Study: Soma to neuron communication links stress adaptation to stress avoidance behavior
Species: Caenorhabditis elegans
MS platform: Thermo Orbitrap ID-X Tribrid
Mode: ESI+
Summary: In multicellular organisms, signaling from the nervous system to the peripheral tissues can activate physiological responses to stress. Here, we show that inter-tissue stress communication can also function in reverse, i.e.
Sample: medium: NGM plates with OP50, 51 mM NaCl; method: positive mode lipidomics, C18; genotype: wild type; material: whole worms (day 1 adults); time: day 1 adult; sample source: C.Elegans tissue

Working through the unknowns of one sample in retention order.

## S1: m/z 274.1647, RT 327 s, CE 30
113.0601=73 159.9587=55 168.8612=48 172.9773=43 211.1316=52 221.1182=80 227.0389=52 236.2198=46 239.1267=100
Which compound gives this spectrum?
Ion formula C13H24NO5+; adduct and structure open. This scan alone may not settle the call. The spectrum may be mixed.

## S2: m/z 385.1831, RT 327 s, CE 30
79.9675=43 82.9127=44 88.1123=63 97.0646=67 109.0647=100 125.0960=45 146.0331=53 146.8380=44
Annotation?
Tentative composition C17H30NaO8+. This ion alone may not settle the call. The spectrum may be mixed.
Peak assignments: m/z 97.0646 C6H9O+; m/z 109.0647 C7H9O+; m/z 125.0960 C8H13O+

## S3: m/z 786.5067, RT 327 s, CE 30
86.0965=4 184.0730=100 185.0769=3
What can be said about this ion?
Tentative composition C45H73NO8P+.
Peak assignments: m/z 86.0965 C5H12N+; m/z 184.0730 C5H15NO4P+

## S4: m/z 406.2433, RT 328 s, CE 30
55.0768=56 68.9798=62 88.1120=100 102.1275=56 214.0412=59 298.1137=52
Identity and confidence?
Tentative composition C19H36NO8+. This scan alone may not settle the call.

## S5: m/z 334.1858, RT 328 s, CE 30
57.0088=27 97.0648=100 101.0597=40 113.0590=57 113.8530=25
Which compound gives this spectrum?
Tentative composition C15H28NO7+. This scan alone may not settle the call.
Peak assignments: m/z 97.0648 C6H9O+; m/z 101.0597 C5H9O2+; m/z 113.0590 C6H9O2+

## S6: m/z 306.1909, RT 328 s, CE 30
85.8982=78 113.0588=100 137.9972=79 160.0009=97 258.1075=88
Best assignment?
Tentative composition C14H28NO6+. This scan alone may not settle the call. Some main peaks are unassigned, so the spectrum may be mixed.

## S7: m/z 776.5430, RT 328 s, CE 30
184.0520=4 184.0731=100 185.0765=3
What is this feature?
A weak lead: PS 35:1, C41H78NO10P, [M+H]+.
Peak assignments: m/z 184.0731 C5H15NO4P+

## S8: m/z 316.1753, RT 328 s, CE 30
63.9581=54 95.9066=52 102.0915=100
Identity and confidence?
Tentative composition C15H26NO6+. This scan alone may not settle the call. The spectrum may be mixed.

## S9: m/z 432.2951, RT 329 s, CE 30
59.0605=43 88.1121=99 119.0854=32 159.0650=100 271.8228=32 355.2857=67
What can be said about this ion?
Tentative composition C22H42NO7+. This scan alone may not settle the call. The spectrum may be mixed.
Peak assignments: m/z 88.1121 C5H14N+; m/z 119.0854 C9H11+; m/z 159.0650 C7H11O4+

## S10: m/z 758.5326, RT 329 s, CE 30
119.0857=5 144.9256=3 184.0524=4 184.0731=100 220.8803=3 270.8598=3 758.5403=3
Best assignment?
Tentative composition C41H77NO9P+.
Peak assignments: m/z 119.0857 C9H11+; m/z 184.0731 C5H15NO4P+; m/z 758.5403 precursor

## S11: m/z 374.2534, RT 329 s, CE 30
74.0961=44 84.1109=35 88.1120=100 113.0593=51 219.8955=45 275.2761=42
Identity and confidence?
Tentative composition C19H36NO6+. The spectrum may be mixed.
Peak assignments: m/z 74.0961 C4H12N+; m/z 88.1120 C5H14N+; m/z 113.0593 C6H9O2+

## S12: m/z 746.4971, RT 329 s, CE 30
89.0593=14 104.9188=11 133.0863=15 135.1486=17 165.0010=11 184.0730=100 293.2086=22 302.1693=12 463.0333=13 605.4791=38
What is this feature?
Tentative composition C39H73NO10P+.
Peak assignments: m/z 184.0730 C5H15NO4P+

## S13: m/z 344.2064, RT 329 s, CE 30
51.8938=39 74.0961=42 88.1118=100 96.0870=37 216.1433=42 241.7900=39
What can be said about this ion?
Tentative composition C17H30NO6+. This ion alone may not settle the call. The spectrum may be mixed.

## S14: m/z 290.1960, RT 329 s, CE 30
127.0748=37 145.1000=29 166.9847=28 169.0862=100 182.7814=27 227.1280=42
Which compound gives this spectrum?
Tentative composition C14H28NO5+. This scan alone may not settle the call. Some main peaks are unassigned, so the spectrum may be mixed. The spectrum may be mixed.

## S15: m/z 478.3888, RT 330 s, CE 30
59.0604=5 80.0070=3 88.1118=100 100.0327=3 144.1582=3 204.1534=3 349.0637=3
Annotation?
Tentative composition C29H52NO4+.
Peak assignments: m/z 88.1118 C5H14N+
